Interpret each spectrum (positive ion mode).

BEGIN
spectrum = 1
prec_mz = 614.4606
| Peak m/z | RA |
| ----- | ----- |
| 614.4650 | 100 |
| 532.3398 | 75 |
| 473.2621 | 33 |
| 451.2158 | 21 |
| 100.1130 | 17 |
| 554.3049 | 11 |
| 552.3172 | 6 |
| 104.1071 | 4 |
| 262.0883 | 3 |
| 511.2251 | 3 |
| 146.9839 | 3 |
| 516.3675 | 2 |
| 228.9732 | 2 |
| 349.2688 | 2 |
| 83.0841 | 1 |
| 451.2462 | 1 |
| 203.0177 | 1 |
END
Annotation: Small ions: 104.1071 C5H14NO+, 100.1130 C6H14N+. RT 111 s.

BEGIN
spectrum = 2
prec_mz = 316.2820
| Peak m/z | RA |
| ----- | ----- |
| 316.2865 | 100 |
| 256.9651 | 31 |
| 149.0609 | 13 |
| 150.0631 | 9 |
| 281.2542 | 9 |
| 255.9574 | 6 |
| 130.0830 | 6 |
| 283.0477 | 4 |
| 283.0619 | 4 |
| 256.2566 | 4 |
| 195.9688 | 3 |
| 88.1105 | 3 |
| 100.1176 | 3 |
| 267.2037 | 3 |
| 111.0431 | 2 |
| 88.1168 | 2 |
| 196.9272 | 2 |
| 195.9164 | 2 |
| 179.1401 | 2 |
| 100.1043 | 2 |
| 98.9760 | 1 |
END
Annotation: Best ion formula, uncertain: C18H38NO3+. This scan alone may not settle the call. RT 41 s.

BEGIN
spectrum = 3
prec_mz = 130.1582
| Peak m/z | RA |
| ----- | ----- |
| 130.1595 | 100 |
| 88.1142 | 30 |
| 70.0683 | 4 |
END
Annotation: Best ion formula, uncertain: C8H20N+. This scan alone may not settle the call. RT 138 s.

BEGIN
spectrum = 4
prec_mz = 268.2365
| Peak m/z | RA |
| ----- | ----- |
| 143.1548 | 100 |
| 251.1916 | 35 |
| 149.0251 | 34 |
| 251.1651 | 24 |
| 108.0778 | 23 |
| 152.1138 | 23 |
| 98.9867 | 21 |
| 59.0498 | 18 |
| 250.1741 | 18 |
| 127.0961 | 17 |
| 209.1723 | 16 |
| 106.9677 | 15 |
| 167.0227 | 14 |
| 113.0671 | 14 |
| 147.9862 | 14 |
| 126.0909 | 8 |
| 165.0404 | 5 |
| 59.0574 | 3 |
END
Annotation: Small ions: 143.1548 C8H19N2+, 59.0498 C3H7O+. RT 92 s.

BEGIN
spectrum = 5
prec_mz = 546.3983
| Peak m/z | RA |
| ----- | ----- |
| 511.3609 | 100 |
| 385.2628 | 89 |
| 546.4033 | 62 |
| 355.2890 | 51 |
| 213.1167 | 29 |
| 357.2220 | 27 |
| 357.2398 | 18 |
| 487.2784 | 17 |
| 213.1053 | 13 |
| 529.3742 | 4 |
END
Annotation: Best ion formula, uncertain: C29H56NO8+. This spectrum alone may not be enough to confirm it. RT 145 s.

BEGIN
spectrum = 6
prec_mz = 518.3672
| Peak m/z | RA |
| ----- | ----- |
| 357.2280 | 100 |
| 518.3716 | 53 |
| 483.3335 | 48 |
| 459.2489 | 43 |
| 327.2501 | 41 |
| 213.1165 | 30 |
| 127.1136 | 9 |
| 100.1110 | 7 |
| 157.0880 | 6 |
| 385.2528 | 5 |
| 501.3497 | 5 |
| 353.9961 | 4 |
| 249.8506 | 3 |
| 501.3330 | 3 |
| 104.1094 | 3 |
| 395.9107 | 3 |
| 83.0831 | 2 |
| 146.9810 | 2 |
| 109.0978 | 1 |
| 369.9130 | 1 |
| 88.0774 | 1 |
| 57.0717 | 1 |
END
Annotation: Best ion formula, uncertain: C27H52NO8+. Class: Glycerolipids. RT 99 s.
Peak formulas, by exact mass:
- m/z 213.1165 C14H15NO+•
- m/z 357.2280 C19H33O6+
- m/z 483.3335 C27H47O7+ (loss of H2O + NH3)
- m/z 518.3716 C27H52NO8+ precursor

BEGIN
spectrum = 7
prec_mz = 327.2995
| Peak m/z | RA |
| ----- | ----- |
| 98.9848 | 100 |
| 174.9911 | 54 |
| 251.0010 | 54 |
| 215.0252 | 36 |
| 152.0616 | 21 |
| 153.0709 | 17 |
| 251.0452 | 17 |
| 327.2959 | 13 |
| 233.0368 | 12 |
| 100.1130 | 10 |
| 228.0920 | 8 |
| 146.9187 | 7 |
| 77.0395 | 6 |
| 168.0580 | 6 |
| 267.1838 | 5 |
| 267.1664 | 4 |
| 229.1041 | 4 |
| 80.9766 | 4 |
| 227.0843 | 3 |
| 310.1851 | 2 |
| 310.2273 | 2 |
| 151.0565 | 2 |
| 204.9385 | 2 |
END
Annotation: Small ions: 100.1130 C6H14N+, 77.0395 C6H5+. RT 76 s.

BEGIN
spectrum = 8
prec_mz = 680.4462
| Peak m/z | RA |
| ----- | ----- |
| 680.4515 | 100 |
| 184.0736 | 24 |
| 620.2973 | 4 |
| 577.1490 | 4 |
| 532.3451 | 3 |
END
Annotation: Likely the lipid PS 28:0 (C34H66NO10P, [M+H]+). RT 116 s.
Peak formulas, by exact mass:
- m/z 184.0736 C5H15NO4P+
- m/z 680.4515 C34H67NO10P+ precursor

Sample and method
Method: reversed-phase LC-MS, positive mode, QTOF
Run type: standard
Material: lipid standards
Title: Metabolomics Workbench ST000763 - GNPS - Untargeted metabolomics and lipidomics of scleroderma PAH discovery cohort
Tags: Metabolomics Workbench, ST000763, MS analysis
